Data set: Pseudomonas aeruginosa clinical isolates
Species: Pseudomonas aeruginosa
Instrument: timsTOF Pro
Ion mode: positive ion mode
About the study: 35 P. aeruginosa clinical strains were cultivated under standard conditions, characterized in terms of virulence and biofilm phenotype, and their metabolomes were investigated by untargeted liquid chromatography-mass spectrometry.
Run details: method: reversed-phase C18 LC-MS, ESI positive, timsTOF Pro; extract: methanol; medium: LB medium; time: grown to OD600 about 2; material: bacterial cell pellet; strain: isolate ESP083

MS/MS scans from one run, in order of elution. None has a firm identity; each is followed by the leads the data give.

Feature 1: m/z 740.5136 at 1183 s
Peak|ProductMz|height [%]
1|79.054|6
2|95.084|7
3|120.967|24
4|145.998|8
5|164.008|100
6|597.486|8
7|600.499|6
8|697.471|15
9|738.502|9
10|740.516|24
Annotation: Low-mass fragments fit 79.054 C6H7+.

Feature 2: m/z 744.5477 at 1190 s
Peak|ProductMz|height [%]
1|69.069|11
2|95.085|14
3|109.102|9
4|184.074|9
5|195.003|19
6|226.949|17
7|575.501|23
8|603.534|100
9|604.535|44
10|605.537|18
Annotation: Low-mass fragments fit 95.085 C7H11+.

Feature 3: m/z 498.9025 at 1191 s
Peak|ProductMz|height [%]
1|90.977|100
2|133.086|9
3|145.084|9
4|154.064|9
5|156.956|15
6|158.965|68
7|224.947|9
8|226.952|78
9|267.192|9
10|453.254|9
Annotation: Likely salt cluster ion: C7H3O10F6Na6+. (p = 0.96)

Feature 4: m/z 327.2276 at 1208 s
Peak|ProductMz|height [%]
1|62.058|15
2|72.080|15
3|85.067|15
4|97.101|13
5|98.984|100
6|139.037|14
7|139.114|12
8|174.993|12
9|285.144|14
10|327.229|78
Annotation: Low-mass fragments fit 97.101 C7H13+.

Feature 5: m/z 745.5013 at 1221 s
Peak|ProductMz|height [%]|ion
1|55.054|20|C4H7+
2|69.070|14|C5H9+
3|81.070|16|C6H9+
4|95.089|8|
5|111.082|11|
6|195.002|13|
7|575.501|15|
8|603.533|67|C39H71O4+
9|604.537|29|
10|745.503|100|C40H74O10P+ (precursor)
Annotation: Tentative composition C40H74O10P+.

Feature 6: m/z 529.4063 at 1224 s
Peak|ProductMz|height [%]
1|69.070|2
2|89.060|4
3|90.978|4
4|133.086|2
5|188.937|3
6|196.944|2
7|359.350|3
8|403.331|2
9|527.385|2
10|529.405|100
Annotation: Low-mass fragments fit 133.086 C6H13O3+, 89.060 C4H9O2+, 69.070 C5H9+. Possible markers: 133.086 (polyethylene glycol unit), 89.060 (polyethylene glycol unit).

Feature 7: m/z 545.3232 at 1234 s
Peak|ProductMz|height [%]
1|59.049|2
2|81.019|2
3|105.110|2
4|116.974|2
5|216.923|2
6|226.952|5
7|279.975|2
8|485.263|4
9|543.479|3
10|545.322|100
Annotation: Low-mass fragments fit 59.049 C3H7O+.

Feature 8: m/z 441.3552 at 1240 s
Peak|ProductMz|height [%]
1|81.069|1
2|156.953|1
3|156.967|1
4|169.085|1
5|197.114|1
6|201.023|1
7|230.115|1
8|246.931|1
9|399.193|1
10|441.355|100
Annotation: Composition C24H50NaO5+; not identified further. This ion alone may not settle the call.

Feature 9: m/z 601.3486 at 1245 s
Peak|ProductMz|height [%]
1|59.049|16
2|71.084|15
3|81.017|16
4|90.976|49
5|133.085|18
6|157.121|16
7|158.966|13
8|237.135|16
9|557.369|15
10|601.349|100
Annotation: Low-mass fragments fit 59.049 C3H7O+.

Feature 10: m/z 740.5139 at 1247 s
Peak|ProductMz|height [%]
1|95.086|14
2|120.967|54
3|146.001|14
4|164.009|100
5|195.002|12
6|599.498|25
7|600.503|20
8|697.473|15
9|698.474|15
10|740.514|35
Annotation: Not annotated.

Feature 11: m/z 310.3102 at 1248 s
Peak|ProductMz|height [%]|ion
1|57.070|69|C4H9+
2|69.070|60|C5H9+
3|81.069|51|
4|83.085|51|C6H11+
5|95.086|39|C7H11+
6|97.102|100|C7H13+
7|109.103|38|
8|114.091|52|C6H12NO+
9|125.095|44|C8H13O+
10|128.107|36|C7H14NO+
Annotation: Tentatively the lipid FA 20:1 amide (C20H39NO, [M+H]+). (p = 0.58)

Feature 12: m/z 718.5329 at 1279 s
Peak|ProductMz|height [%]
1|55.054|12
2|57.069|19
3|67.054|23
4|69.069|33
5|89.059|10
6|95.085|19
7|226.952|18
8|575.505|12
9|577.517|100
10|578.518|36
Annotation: Low-mass fragments fit 95.085 C7H11+, 89.059 C4H9O2+, 67.054 C5H7+, 57.069 C4H9+, 55.054 C4H7+.

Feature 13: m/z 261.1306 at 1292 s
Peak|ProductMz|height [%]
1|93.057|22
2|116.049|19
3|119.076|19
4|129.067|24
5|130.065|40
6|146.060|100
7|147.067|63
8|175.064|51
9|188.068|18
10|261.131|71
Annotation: Unassigned.

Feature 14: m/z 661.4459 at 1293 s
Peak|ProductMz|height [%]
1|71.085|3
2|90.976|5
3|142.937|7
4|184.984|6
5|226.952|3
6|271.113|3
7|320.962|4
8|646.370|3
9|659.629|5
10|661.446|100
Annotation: Low-mass fragments fit 71.085 C5H11+.

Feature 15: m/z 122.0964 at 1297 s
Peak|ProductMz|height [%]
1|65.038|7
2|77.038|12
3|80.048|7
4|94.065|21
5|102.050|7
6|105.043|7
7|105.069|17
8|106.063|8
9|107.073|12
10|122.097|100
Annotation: C8H12N+; most likely C8H11N as [M+H]+. No structure assigned.

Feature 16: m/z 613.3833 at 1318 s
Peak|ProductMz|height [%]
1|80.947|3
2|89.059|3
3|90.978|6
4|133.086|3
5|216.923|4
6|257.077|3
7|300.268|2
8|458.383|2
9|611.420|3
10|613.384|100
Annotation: Low-mass fragments fit 133.086 C6H13O3+, 89.059 C4H9O2+. Possible markers: 133.086 (polyethylene glycol unit), 89.059 (polyethylene glycol unit).

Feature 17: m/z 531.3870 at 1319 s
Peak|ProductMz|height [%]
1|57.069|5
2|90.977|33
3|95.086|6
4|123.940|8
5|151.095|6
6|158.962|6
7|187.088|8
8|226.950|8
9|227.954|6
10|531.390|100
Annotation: Low-mass fragments fit 95.086 C7H11+.

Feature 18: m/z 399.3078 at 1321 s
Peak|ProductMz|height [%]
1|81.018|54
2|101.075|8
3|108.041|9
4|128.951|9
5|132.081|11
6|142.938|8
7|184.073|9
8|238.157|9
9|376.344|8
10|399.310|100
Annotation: Low-mass fragments fit 132.081 C9H10N+.

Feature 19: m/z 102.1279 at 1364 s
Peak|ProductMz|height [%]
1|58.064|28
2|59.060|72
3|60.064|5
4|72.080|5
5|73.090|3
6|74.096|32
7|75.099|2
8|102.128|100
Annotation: Composition C6H16N+; not identified further.

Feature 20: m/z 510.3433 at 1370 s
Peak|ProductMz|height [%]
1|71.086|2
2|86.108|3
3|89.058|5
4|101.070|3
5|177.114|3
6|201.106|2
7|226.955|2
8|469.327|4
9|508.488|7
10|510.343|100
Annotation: Tentative composition C28H48NO7+. This spectrum alone may not be enough to confirm it.

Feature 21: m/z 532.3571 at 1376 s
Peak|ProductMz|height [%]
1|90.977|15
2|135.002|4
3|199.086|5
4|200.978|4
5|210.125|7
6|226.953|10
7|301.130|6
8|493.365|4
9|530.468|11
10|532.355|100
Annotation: No annotation.

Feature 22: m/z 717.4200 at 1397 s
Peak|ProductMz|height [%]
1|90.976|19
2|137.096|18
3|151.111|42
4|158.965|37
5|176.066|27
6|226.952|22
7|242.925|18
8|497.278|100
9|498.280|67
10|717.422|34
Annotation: Low-mass fragments fit 137.096 C9H13O+.

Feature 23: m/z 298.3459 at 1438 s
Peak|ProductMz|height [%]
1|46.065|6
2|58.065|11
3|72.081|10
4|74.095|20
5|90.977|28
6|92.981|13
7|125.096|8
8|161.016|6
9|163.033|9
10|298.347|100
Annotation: Composition C20H44N+; not identified further. This scan alone may not settle the call.

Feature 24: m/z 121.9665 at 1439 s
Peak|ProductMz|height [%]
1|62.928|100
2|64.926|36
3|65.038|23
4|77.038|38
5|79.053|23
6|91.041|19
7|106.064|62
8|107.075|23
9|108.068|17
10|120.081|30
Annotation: Unassigned.

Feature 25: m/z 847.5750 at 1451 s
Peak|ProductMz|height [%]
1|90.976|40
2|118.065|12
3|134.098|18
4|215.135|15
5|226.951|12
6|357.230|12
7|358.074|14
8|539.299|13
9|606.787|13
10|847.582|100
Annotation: Low-mass fragments fit 118.065 C8H8N+.

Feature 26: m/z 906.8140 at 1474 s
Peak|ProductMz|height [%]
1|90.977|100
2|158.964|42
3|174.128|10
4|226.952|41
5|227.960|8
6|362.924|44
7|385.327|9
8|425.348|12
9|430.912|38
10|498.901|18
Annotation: Low-mass fragments fit 174.128 C12H16N+.

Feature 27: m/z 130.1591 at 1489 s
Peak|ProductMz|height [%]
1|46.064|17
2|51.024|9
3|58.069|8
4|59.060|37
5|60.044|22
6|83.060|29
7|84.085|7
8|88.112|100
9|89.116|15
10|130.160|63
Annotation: Composition C8H20N+; not identified further.

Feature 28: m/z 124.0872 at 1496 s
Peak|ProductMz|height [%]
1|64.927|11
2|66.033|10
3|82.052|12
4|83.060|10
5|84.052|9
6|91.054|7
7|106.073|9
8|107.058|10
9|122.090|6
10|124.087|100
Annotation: Tentative composition C6H10N3+.

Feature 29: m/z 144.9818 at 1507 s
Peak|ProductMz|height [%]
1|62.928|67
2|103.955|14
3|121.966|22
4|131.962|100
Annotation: Reads as inorganic or metal-containing ion. (p = 0.80)

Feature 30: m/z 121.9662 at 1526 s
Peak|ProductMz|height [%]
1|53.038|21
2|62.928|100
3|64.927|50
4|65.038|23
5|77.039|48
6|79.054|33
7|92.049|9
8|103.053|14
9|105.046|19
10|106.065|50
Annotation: Reads as inorganic or metal-containing ion. This scan alone may not settle the call. (p = 0.78)
